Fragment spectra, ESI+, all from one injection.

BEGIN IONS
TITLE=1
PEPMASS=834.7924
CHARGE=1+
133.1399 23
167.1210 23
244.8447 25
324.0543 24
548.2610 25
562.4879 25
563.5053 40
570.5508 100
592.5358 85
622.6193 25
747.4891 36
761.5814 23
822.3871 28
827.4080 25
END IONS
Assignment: Best ion formula, uncertain: C53H104NO5+. This scan alone may not settle the call. Retention 1711 s.

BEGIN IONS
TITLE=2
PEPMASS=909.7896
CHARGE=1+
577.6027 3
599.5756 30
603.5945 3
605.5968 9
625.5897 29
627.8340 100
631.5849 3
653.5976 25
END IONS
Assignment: Composition C57H106NaO6+; not identified further. This scan alone may not settle the call. Retention 1718 s.

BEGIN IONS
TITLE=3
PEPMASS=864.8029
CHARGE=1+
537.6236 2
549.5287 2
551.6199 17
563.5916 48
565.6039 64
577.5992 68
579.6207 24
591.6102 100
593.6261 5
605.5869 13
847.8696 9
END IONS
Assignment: Composition C54H106NO6+; not identified further. This scan alone may not settle the call. Retention 1711 s.

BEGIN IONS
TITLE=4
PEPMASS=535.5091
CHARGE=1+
95.0857 50 C7H11+
97.1013 100 C7H13+
99.1169 17 C7H15+
109.1014 33 C8H13+
111.1170 42 C8H15+
121.1015 22 C9H13+
123.1168 21 C9H15+
135.1171 26 C10H15+
137.1331 13 C10H17+
149.1330 17 C11H17+
219.2115 19 C16H27+
237.2218 32 C16H29O+
295.2631 21 C19H35O2+
535.5097 63 C35H67O3+ precursor
END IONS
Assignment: Best ion formula, uncertain: C35H67O3+. Confidence 0.58. Retention 1713 s.

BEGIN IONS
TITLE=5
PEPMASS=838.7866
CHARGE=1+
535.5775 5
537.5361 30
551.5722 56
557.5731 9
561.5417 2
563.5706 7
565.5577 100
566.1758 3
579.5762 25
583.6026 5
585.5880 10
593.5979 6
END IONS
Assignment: Best ion formula, uncertain: C52H104NO6+. This scan alone may not settle the call. Retention 1713 s.

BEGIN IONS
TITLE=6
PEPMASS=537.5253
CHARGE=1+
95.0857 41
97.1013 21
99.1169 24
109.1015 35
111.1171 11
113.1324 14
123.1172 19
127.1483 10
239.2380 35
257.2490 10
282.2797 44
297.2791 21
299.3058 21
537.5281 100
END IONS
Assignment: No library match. No formula scored well. Low-mass fragments fit 127.1483 C9H19+, 123.1172 C9H15+, 113.1324 C8H17+, 111.1171 C8H15+, 109.1015 C8H13+, 99.1169 C7H15+, 97.1013 C7H13+, 95.0857 C7H11+. Retention 1715 s.

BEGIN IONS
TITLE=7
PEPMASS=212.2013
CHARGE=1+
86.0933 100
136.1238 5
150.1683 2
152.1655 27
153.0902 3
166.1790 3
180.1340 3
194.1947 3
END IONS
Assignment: Best ion formula, uncertain: C13H26NO+. Much of the strong signal is not assigned to this ion. Retention 1715 s.

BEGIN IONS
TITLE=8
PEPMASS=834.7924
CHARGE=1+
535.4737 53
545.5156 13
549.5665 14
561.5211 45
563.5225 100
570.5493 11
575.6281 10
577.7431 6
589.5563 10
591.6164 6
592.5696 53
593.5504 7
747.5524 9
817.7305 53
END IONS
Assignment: Best ion formula, uncertain: C53H104NO5+. Retention 1712 s.

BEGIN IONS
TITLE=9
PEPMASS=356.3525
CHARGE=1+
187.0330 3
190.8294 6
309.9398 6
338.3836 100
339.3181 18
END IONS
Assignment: Composition C22H46NO2+; not identified further. Much of the strong signal is not assigned to this ion. Retention 1709 s.

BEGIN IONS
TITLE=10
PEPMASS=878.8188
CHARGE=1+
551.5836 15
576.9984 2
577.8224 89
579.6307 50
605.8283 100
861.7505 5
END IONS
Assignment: Best ion formula, uncertain: C55H108NO6+. Much of the strong signal is not assigned to this ion. Retention 1719 s.

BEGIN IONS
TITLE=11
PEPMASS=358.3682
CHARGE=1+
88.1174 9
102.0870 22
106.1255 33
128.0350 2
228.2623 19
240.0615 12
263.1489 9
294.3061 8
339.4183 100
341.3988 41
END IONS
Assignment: Best ion formula, uncertain: C22H48NO2+. Retention 1707 s.

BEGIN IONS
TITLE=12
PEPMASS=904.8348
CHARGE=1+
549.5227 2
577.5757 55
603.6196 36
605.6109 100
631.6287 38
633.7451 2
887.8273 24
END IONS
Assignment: Best ion formula, uncertain: C57H110NO6+. Confidence 0.51. Retention 1717 s.

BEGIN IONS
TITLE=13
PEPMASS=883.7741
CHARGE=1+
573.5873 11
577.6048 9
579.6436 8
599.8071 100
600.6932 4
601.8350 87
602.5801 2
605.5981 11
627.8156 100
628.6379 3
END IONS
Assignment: Composition C55H104NaO6+; not identified further. This scan alone may not settle the call. Much of the strong signal is not assigned to this ion. Retention 1720 s.

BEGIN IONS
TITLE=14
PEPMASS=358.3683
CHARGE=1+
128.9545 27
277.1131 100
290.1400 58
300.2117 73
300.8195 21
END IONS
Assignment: Composition C22H48NO2+; not identified further. Retention 1715 s.

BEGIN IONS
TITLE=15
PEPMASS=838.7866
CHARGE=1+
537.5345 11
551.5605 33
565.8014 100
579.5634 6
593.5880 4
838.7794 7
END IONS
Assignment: Best ion formula, uncertain: C52H104NO6+. Much of the strong signal is not assigned to this ion. Retention 1706 s.

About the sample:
Organism or sample type: Homo sapiens
MS platform: LTQ Orbitrap Velos
Study design: Lipidomics of human HEK293T cells to see how SARS-CoV-2 changes host lipids. Cells were either infected with SARS-CoV-2 or mock-infected, or transfected with individual viral proteins or an empty vector control.
Treatment: viral protein orf10 plasmid
Material: cells
Time: 48 h
Strain: HEK293T
Data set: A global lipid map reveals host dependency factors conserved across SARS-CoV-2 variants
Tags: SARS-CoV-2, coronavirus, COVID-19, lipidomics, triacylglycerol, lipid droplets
